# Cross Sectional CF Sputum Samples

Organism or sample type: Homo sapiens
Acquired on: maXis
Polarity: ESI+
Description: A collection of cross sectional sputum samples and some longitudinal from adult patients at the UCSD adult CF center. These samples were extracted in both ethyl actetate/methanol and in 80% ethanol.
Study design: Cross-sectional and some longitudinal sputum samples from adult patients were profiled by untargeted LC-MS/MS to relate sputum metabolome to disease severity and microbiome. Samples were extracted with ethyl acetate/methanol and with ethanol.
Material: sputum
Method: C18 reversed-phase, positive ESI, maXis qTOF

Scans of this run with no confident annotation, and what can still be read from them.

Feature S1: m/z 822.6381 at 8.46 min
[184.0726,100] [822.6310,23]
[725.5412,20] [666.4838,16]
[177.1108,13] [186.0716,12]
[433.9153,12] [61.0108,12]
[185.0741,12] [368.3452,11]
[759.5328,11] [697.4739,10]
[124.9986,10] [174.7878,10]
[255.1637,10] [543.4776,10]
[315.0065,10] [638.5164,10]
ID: Likely the lipid PC O-40:5 (C48H88NO7P, [M+H]+). A better scan would help confirm this.
Peak assignments: m/z 822.6310 C48H89NO7P+ (precursor); m/z 666.4838 C38H69NO6P+; m/z 543.4776 C36H63O3+

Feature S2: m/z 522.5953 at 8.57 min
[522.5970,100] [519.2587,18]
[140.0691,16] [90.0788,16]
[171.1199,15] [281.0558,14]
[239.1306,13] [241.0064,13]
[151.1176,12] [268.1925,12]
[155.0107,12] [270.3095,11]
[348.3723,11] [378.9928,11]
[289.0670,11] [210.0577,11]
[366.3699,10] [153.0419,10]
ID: Tentative composition C36H76N+. A better scan would help confirm this. Much of the strong signal is not assigned to this ion.

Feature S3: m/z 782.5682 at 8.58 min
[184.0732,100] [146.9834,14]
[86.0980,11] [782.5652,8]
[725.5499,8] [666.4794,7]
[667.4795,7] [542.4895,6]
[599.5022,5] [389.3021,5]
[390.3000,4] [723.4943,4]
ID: Likely the lipid PC 36:4 (C44H80NO8P, [M+H]+).
Peak assignments: m/z 782.5652 C44H81NO8P+ (precursor); m/z 725.5499 C42H78O7P+; m/z 723.4943 C41H72O8P+; m/z 599.5022 C39H67O4+; m/z 390.3000 C24H40NO3+; m/z 389.3021 C25H41O3+; m/z 146.9834 C4H4O4P+

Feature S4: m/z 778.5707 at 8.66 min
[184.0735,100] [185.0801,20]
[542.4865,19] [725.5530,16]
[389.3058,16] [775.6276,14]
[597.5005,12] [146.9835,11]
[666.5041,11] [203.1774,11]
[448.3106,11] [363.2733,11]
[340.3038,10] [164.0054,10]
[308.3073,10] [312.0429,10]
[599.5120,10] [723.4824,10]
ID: Tentative composition C45H81NO7P+.
Peak assignments: m/z 725.5530 C45H76NO4P+•; m/z 666.5041 C42H69NO3P+; m/z 448.3106 C27H45O3P+•; m/z 389.3058 C25H41O3+; m/z 185.0801 C9H13O4+; m/z 146.9835 C4H4O4P+

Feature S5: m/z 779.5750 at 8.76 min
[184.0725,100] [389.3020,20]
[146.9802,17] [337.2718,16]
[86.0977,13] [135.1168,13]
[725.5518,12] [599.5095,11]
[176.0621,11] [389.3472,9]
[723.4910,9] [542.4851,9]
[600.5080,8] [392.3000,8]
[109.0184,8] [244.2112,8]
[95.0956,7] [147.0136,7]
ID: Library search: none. No formula scored well. Losses from the precursor: C6H12O6 to 599.5095. Low-mass fragments fit 135.1168 C10H15+.

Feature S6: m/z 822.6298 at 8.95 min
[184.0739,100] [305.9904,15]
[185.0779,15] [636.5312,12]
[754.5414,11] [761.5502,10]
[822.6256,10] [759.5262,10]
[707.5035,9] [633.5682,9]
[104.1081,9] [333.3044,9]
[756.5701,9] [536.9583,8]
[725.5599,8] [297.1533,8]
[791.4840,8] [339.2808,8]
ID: Likely the lipid PC O-40:5 (C48H88NO7P, [M+H]+). A better scan would help confirm this.
Peak assignments: m/z 756.5701 C46H79NO5P+; m/z 725.5599 C46H78O4P+; m/z 707.5035 C41H72O7P+; m/z 636.5312 C35H75NO6P+; m/z 104.1081 C5H14NO+

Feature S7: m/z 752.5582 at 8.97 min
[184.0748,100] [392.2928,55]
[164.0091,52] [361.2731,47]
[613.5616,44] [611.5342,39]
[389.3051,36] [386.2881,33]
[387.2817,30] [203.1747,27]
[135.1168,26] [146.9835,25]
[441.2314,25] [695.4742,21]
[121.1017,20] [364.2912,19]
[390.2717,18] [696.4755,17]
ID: Tentative composition C43H79NO7P+.

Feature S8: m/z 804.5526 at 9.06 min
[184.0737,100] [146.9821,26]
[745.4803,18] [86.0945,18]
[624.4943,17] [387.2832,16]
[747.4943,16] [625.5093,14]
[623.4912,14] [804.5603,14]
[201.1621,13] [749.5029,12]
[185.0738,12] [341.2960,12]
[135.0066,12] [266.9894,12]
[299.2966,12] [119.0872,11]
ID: Likely the lipid PC 38:7 (C46H78NO8P, [M+H]+).
Peak assignments: m/z 804.5603 C46H79NO8P+ (precursor); m/z 749.5029 C42H72NO8P+•; m/z 747.4943 C43H72O8P+; m/z 745.4803 C43H70O8P+
